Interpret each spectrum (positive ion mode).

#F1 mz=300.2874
strong (>30%): 282.2769 [C18H36NO+ (loss of H2O)] 283.2609 [C18H35O2+ (loss of NH3)] 300.2873 [precursor]
medium (5-30%): 95.0849 [C7H11+] 109.1004 [C8H13+ (loss of C10H25NO2)] 239.2349 [C16H31O+ (loss of C2H7NO)]
weak (<5%): 97.1006 [C7H13+] 123.1159 [C9H15+ (loss of C9H23NO2)] 137.1318 258.9947
ID: Likely Palmitoylethanolamide, CCCCCCCCCCCCCCCC(=O)NCCO or a close isomer (C18H37NO2, [M+H]+). Class: Organonitrogen compounds. tR 22.1 min.
Possible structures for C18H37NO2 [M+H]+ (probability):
  Palmitoylethanolamide, CCCCCCCCCCCCCCCC(=O)NCCO, p=0.74
  2-aminoethyl hexadecanoate, CCCCCCCCCCCCCCCC(=O)OCCN, p=0.04
  not listed, p=0.22

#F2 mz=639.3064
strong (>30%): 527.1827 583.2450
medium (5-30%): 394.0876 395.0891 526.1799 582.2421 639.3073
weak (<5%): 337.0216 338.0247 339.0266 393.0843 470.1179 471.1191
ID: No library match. Formula candidates: C31H47N2O12+ (67% of fragment height). Mass differences fit C4H8 to 583.2450. tR 22.2 min.

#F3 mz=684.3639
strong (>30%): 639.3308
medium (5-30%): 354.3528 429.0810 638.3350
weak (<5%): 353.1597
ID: Likely siloxane background ion. A better scan would help confirm this. tR 22.3 min.

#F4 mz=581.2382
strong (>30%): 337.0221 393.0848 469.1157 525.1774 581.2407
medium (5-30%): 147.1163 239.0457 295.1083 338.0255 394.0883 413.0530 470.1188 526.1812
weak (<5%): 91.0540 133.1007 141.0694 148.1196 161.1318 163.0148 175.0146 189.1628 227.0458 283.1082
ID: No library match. No confident formula. Mass differences fit C4H8 to 525.1774. Fragments with one fitting formula: 147.1163 C11H15+. tR 22.3 min.

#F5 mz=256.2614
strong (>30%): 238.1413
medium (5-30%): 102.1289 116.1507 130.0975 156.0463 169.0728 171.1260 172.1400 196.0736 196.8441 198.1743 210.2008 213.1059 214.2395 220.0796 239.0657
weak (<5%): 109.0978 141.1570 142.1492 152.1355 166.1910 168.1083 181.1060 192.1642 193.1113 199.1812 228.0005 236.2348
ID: Tentative composition C16H34NO+. Some main peaks are unassigned, so the spectrum may be mixed. tR 22.3 min.

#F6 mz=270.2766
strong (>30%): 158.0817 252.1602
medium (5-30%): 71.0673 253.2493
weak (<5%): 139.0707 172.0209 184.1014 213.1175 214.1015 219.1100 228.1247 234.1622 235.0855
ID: Tentative composition C17H36NO+. Some main peaks are unassigned, so the spectrum may be mixed. tR 22.5 min.

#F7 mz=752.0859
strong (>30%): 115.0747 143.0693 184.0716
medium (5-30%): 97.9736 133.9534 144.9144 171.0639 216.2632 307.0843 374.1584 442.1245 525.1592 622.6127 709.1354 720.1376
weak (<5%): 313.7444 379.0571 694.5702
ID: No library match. No confident formula. Fragments with one fitting formula: 143.0693 C7H11O3+, 115.0747 C6H11O2+. tR 22.5 min.

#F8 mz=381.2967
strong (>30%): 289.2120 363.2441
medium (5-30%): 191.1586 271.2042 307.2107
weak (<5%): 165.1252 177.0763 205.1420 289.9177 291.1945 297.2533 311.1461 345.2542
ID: The ion is C23H41O4+. A better scan would help confirm this. Some main peaks are unassigned, so the spectrum may be mixed. tR 22.7 min.

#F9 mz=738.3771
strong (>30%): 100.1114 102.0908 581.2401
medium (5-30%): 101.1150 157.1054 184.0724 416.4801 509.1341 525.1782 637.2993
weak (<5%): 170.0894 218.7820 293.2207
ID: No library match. No confident formula. Fragments with one fitting formula: 102.0908 C5H12NO+, 100.1114 C6H14N+. tR 22.7 min.

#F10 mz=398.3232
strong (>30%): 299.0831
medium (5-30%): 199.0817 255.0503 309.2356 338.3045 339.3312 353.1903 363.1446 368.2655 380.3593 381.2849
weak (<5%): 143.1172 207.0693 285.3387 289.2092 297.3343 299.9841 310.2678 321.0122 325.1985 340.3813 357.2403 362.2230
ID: Tentative composition C23H44NO4+. This ion alone may not settle the call. Some main peaks are unassigned, so the spectrum may be mixed. tR 22.7 min.

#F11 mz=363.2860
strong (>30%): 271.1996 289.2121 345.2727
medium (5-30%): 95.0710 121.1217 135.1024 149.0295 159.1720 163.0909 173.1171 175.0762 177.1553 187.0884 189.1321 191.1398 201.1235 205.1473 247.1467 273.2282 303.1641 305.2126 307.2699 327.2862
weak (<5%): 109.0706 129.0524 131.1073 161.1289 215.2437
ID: Tentative composition C23H39O3+. Some main peaks are unassigned, so the spectrum may be mixed. tR 22.8 min.

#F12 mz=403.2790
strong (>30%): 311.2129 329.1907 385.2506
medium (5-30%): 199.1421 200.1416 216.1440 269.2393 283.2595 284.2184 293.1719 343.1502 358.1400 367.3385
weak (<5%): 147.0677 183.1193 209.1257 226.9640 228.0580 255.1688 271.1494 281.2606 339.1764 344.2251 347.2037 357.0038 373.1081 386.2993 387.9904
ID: Tentative composition C23H40NaO4+. This ion alone may not settle the call. tR 22.8 min.

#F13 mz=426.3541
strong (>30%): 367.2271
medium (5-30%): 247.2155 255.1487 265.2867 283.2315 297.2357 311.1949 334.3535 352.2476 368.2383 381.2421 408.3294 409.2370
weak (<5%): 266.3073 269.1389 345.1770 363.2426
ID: Tentative composition C25H48NO4+. Some main peaks are unassigned, so the spectrum may be mixed. tR 22.8 min.

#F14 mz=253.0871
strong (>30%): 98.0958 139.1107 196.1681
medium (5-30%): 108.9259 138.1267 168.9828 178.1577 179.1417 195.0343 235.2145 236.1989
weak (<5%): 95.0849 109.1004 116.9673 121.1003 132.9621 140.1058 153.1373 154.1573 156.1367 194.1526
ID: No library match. No confident formula. Fragments with one fitting formula: 139.1107 C9H15O+. tR 22.9 min.

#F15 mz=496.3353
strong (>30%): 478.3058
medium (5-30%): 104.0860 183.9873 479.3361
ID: The ion is C24H51NO7P+. A better scan would help confirm this. tR 22.9 min.

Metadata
Organism or sample type: Mus musculus
Preparation in this study: Modified Folch chloroform-methanol-water extraction; lipid layer in methanol; nanoUPLC HSS T3 column, 90 min gradient; Velos Orbitrap, HCD and CID, positive mode.
Method: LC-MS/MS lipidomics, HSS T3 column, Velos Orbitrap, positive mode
Material: lung
Strain: C57BL/6J
Dataset: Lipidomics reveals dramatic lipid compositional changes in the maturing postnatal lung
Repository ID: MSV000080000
